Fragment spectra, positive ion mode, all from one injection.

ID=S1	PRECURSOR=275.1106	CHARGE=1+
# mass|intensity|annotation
275.1104|100|C10H20NaO7+ (precursor)
171.0637|2|C6H12NaO4+
217.1052|1|C8H18NaO5+
Best ion formula, uncertain: C10H20NaO7+. (p = 0.77).

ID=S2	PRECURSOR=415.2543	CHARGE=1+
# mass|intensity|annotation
119.0856|100|C9H11+
89.0597|52|C4H9O2+
133.0860|15|C6H13O3+
327.7266|7|
Likely Nonaethylene glycol, OCCOCCOCCOCCOCCOCCOCCOCCOCCO (C18H38O10, [M+H]+). Class: Organooxygen compounds. (p = 0.86).
Structure candidates for C18H38O10 [M+H]+, most likely first: Nonaethylene glycol, OCCOCCOCCOCCOCCOCCOCCOCCOCCO 86%; something else 14%

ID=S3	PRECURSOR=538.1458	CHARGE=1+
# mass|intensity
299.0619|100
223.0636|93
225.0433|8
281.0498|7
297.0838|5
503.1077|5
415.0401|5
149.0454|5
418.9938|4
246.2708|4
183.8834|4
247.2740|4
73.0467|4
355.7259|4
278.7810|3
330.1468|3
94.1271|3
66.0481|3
Likely siloxane background ion. (p = 0.95).

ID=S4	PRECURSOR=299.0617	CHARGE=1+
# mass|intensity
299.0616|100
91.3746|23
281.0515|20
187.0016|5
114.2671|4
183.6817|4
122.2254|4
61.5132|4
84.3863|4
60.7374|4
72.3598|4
Likely siloxane background ion. (p = 0.95).

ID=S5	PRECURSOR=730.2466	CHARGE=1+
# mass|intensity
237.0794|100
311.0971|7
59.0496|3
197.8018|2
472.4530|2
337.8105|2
Formula candidates: C34H40N3O15+ (score 0.10, explains 73%). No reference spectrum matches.

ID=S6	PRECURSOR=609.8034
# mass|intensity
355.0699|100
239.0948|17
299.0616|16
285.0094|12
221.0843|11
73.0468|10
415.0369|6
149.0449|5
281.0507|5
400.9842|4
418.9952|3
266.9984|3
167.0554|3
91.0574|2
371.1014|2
Likely siloxane background ion. (p = 0.95).

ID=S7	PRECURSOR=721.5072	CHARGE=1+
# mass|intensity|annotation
59.0607|100|C2H7N2+
Best ion formula, uncertain: C44H70N2O4P+. Another ion of the same compound would help confirm this. (p = 0.80).

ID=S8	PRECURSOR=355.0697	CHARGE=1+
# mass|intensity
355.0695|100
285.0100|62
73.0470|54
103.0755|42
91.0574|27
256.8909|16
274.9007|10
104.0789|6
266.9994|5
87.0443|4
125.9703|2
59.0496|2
Low-mass fragments fit 103.0755 C5H11O2+, 87.0443 C4H7O2+. Formula: undetermined. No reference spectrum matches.

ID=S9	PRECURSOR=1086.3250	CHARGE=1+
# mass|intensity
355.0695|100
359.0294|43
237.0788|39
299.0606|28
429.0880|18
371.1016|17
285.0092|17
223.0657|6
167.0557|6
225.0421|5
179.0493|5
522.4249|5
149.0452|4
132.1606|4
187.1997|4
Likely siloxane background ion. (p = 0.95).

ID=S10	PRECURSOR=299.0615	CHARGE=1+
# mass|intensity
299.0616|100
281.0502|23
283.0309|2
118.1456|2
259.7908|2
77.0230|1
Mass differences fit H2O to 281.0502. Low-mass fragments fit 77.0230 C2H5O3+. Formula: undetermined. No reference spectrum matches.

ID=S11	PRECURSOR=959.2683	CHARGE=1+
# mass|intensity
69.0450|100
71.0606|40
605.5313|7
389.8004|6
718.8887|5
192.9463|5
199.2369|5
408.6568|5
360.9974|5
Low-mass fragments fit 71.0606 C3H7N2+, 69.0450 C3H5N2+. Formula: undetermined. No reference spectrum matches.

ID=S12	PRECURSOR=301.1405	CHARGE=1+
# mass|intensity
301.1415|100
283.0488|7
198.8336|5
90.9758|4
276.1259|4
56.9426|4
Best ion formula, uncertain: C16H22NaO4+. Another ion of the same compound would help confirm this.

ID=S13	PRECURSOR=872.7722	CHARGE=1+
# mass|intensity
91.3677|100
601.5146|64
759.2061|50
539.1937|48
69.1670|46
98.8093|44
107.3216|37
Best ion formula, uncertain: C55H102NO6+. Some main peaks are unassigned, so the spectrum may be mixed.

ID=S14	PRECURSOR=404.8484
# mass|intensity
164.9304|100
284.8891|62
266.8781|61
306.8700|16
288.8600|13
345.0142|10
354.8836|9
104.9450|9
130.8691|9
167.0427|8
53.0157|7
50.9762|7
Likely inorganic or metal-containing ion. (p = 0.80).

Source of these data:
Species: Homo sapiens
MS platform: Thermo Q Exactive Orbitrap
Material: LNCaP AI cells
Method: positive polarity, reversed-phase C18
Extract: butanol-methanol (1:1)
Run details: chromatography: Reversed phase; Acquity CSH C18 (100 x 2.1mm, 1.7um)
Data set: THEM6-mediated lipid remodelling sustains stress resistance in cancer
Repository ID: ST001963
